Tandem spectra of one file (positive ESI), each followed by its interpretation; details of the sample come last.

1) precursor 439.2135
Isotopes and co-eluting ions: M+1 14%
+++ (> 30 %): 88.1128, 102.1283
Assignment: Small ions: 102.1283 C6H16N+, 88.1128 C5H14N+. Ranked ion formulas (unconfirmed): C27H27N4O2+, score 0.44. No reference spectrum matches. Retention 1077 s. Collision energy 25.

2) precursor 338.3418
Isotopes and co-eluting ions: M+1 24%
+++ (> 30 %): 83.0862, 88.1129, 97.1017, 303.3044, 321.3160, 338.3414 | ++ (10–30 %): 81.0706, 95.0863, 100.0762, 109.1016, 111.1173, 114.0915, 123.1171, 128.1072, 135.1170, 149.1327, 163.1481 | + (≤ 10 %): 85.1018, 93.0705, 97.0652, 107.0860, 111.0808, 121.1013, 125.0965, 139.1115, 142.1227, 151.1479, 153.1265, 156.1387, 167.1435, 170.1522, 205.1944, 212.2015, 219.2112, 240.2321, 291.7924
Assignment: Precursor loses NH3 to 321.3160. Small ions: 135.1170 C10H15+, 125.0965 C8H13O+, 123.1171 C9H15+, 121.1013 C9H13+, 111.1173 C8H15+, 111.0808 C7H11O+, 109.1016 C8H13+, 107.0860 C8H11+, 100.0762 C5H10NO+, 97.1017 C7H13+, 97.0652 C6H9O+, 95.0863 C7H11+, 93.0705 C7H9+, 88.1129 C5H14N+, 85.1018 C6H13+, 83.0862 C6H11+, 81.0706 C6H9+. Formula: undetermined. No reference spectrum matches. Retention 1078 s. Collision energy 25.

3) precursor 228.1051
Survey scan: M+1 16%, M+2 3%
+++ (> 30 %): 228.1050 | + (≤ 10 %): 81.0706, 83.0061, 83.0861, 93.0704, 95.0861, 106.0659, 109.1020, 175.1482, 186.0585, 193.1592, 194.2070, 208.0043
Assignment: Precursor loses C3H6 to 186.0585. Small ions: 109.1020 C8H13+, 106.0659 C7H8N+, 95.0861 C7H11+, 93.0704 C7H9+, 83.0861 C6H11+, 81.0706 C6H9+. Formula: undetermined. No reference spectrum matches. Retention 1079 s. Collision energy 25.

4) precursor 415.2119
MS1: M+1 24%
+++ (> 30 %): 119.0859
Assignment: Ion formula probably C24H31O6+. Estimated probability 0.86. Retention 1080 s. Collision energy 25.
Ranked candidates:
  0.30 Schizandrin, COc1cc2c(c(OC)c1OC)-c1c(cc(OC)c(OC)c1OC)CC(C)(O)C(C)C2 as [M+H-H2O]+
  0.04 CCc1ccc(C2OC3COC(c4ccc(CC)cc4)OC3C(C(O)CO)O2)cc1 as [M+H]+
  0.66 something else
Annotated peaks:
  119.0859: C9H11+

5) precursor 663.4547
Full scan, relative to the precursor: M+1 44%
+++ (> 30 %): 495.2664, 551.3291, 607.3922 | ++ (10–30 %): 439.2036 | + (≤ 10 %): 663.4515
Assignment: Likely Tris(2,4-di-tert-butylphenyl)phosphate, CC(C)(C)c1ccc(OP(=O)(Oc2ccc(C(C)(C)C)cc2C(C)(C)C)Oc2ccc(C(C)(C)C)cc2C(C)(C)C)c(C(C)(C)C)c1 (C42H63O4P, [M+H]+). Retention 1080 s. Collision energy 25.

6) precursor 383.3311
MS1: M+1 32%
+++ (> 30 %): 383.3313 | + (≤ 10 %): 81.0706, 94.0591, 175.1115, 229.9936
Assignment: Ion formula probably C27H43O+. A better scan would help confirm this. Retention 1081 s. Collision energy 25.

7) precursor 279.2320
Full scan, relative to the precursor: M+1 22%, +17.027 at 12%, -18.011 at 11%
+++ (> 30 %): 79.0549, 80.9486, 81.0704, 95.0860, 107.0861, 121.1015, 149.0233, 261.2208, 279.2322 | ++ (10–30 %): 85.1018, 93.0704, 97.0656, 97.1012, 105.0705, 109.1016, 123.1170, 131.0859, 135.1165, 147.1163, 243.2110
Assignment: Composition C18H31O2+; not identified further. Estimated probability 1.00. Retention 1081 s. Collision energy 25.
Annotated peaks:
  279.2322: C18H31O2+ (precursor)
  131.0859: C10H11+ (loss of C8H20O2)
  123.1170: C9H15+ (loss of C9H16O2)
  121.1015: C9H13+ (loss of C9H18O2)
  109.1016: C8H13+ (loss of C10H18O2)
  107.0861: C8H11+ (loss of C10H20O2)
  105.0705: C8H9+ (loss of C10H22O2)
  97.1012: C7H13+ (loss of C11H18O2)
  97.0656: C6H9O+ (loss of C12H22O)
  95.0860: C7H11+ (loss of C11H20O2)
  93.0704: C7H9+ (loss of C11H22O2)
  85.1018: C6H13+ (loss of C12H18O2)
  81.0704: C6H9+ (loss of C12H22O2)
  79.0549: C6H7+

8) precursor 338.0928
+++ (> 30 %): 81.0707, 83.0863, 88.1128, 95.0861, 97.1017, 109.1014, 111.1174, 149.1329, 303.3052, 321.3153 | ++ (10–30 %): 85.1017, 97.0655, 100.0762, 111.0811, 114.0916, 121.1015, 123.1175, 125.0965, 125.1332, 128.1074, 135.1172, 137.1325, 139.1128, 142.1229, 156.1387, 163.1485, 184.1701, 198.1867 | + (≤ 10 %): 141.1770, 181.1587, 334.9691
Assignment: Small ions: 139.1128 C9H15O+, 135.1172 C10H15+, 128.1074 C7H14NO+, 125.1332 C9H17+, 125.0965 C8H13O+, 123.1175 C9H15+, 121.1015 C9H13+, 114.0916 C6H12NO+, 111.1174 C8H15+, 111.0811 C7H11O+, 109.1014 C8H13+, 100.0762 C5H10NO+, 97.1017 C7H13+, 97.0655 C6H9O+, 95.0861 C7H11+, 88.1128 C5H14N+, 85.1017 C6H13+, 83.0863 C6H11+, 81.0707 C6H9+. Formula: undetermined. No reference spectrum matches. The spectrum may be mixed. Retention 1082 s. Collision energy 25.

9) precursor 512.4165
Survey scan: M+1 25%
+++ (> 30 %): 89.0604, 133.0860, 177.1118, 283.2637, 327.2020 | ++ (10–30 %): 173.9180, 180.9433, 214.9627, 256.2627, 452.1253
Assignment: Ion formula probably C26H58NO8+. This spectrum alone may not be enough to confirm it. Estimated probability 0.80. Retention 1082 s. Collision energy 25.
Ranked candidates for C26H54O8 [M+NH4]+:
  0.44 Dodecylheptaglycol, CCCCCCCCCCCCOCCOCCOCCOCCOCCOCCOCCO
  0.56 something else
Annotated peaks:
  327.2020: C14H31O8+ (loss of C12H27N)
  133.0860: C6H13O3+
  89.0604: C4H9O2+

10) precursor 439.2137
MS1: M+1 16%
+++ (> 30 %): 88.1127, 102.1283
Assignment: Small ions: 102.1283 C6H16N+, 88.1127 C5H14N+. Formula: undetermined. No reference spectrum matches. Retention 1083 s. Collision energy 25.

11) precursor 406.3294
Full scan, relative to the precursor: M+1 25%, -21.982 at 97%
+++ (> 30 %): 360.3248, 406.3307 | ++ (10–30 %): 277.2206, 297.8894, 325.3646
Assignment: Ion formula probably C23H45NNaO3+. Estimated probability 0.87. Retention 1084 s. Collision energy 25.
Ranked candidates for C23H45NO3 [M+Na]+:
  0.07 11-(dodecanoylamino)undecanoic acid, CCCCCCCCCCCC(=O)NCCCCCCCCCCC(=O)O
  0.04 Serinolamide A, CCCCCCCCCCCCCC=CCCC(=O)N(C)C(CO)COC
  0.89 something else
Annotated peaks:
  406.3307: C23H45NNaO3+ (precursor)
  360.3248: C22H43NNaO+ (loss of CH2O2)

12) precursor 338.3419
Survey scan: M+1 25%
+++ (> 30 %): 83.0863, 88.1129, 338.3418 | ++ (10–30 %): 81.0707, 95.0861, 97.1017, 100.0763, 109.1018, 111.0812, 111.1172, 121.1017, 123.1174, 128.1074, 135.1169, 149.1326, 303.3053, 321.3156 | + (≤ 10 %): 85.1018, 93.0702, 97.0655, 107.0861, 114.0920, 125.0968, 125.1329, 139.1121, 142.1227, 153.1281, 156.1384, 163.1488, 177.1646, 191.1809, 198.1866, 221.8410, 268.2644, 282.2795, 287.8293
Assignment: C22H44NO+; most likely C22H43NO as [M+H]+. No structure assigned. Estimated probability 0.95. Retention 1085 s. Collision energy 25.
Annotated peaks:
  338.3418: C22H44NO+ (precursor)
  303.3053: C22H39+ (loss of H2O + NH3)
  268.2644: C17H34NO+ (loss of C5H10)
  198.1866: C12H24NO+ (loss of C10H20)
  177.1646: C13H21+ (loss of C9H23NO)
  163.1488: C12H19+ (loss of C10H25NO)
  156.1384: C9H18NO+ (loss of C13H26)
  153.1281: C10H17O+ (loss of C12H27N)
  149.1326: C11H17+ (loss of C11H27NO)
  142.1227: C8H16NO+ (loss of C14H28)
  139.1121: C9H15O+ (loss of C13H29N)
  135.1169: C10H15+
  128.1074: C7H14NO+
  125.1329: C9H17+
  125.0968: C8H13O+
  123.1174: C9H15+
  121.1017: C9H13+
  114.0920: C6H12NO+
  111.1172: C8H15+
  111.0812: C7H11O+
  109.1018: C8H13+
  107.0861: C8H11+
  100.0763: C5H10NO+
  97.1017: C7H13+
  97.0655: C6H9O+
  95.0861: C7H11+
  93.0702: C7H9+
  88.1129: C5H14N+
  85.1018: C6H13+
  83.0863: C6H11+
  81.0707: C6H9+

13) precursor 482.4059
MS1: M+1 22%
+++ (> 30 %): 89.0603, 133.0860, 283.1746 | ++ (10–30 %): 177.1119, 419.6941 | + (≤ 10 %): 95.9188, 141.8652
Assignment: C25H56NO7+; most likely C25H52O7 as [M+NH4]+. No structure assigned. A better scan would help confirm this. Estimated probability 0.84. Retention 1085 s. Collision energy 25.
Ranked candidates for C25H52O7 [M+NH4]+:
  0.22 CCCCCCCCCCCCCOCCOCCOCCOCCOCCOCCO
  0.06 CCCCCCCCCCCC(C)OCCOCCOCCOCCOCCOCCO (in silico)
  0.72 something else

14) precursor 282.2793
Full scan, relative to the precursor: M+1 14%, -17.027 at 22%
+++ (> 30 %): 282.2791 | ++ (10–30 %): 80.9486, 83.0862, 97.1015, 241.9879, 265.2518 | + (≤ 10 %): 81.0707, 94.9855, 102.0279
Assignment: Ion formula probably C18H36NO+. Retention 1085 s. Collision energy 25.

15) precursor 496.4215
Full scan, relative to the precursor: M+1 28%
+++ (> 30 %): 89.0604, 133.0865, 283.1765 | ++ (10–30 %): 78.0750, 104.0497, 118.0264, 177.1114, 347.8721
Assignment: C26H58NO7+; most likely C26H54O7 as [M+NH4]+. No structure assigned. Estimated probability 0.89. Retention 1086 s. Collision energy 25.
Ranked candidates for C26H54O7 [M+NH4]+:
  0.30 3,6,9,12,15,18-Hexaoxadotriacontan-1-ol, CCCCCCCCCCCCCCOCCOCCOCCOCCOCCOCCO
  0.07 CCCCCCCCCCCCC(C)OCCOCCOCCOCCOCCOCCO (in silico)
  0.63 something else
Annotated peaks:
  283.1765: C12H27O7+

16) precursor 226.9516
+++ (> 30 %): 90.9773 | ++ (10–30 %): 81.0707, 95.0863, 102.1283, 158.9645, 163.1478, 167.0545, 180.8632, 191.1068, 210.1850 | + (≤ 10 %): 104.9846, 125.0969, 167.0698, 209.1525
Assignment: Formula: undetermined. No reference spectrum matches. The spectrum may be mixed. Retention 1086 s. Collision energy 25.

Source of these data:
Source: Homo sapiens
Instrument: Thermo Q Exactive Orbitrap
Sample: blank or medium control
Material: renal cancer cells
Genotype: control shRNA (shNC)
Extract: methanol-chloroform lipid extraction
Medium: DMEM with 10% fetal bovine serum
Method: positive ion mode
Strain: RCC4
Study: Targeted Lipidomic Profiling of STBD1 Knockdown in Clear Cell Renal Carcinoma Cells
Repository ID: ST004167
